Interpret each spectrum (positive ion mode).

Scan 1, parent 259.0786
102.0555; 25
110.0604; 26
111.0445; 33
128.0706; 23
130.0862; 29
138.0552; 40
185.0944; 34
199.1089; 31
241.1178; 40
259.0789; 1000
Composition C9H16NaO7+; not identified further. This ion alone may not settle the call. tR 1.5 min.

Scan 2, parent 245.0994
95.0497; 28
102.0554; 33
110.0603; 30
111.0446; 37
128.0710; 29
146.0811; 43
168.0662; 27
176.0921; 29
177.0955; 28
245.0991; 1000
Ion formula probably C9H18NaO6+. A better scan would help confirm this. tR 1.6 min.

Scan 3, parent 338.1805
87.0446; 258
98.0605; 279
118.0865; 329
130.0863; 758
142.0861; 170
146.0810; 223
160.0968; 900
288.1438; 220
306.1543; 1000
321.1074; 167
Neutral losses: CH4O to 306.1543. C14H28NO8+; most likely C14H27NO8 as [M+H]+. No structure assigned. Class: Organooxygen compounds. Estimated probability 0.97. tR 1.6 min.

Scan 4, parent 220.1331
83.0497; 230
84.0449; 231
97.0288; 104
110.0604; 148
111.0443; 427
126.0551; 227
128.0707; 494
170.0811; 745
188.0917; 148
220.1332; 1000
C13H18NO2+; most likely C13H17NO2 as [M+H]+. No structure assigned. Estimated probability 0.78. tR 1.6 min.

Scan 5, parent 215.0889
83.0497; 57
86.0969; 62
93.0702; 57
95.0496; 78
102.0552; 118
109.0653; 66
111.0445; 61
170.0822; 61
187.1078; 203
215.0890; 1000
Unassigned. tR 1.7 min.

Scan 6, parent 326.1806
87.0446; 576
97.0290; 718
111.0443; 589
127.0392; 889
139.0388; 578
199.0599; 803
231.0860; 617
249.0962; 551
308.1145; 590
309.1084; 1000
Ion formula probably C13H28NO8+. This ion alone may not settle the call. Estimated probability 0.69. tR 1.7 min.

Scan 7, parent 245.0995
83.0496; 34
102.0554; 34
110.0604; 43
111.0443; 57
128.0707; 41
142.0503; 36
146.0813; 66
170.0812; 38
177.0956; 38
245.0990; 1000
By mass alone: 170.0812 C8H12NO3+, 128.0707 C6H10NO2+, 110.0604 C6H8NO+, 102.0554 C4H8NO2+, 83.0496 C5H7O+. tR 1.7 min.

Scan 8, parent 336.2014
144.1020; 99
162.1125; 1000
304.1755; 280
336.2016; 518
Neutral losses: CH4O to 304.1755. C15H30NO7+; most likely C15H29NO7 as [M+H]+. No structure assigned. Estimated probability 0.73. tR 1.7 min.

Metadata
Source given for the study: environmental samples
MS platform: Q Exactive
Material: seawater dissolved organic matter
Setting: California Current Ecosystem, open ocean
Extract: solid-phase extraction, PPL cartridge
Dataset: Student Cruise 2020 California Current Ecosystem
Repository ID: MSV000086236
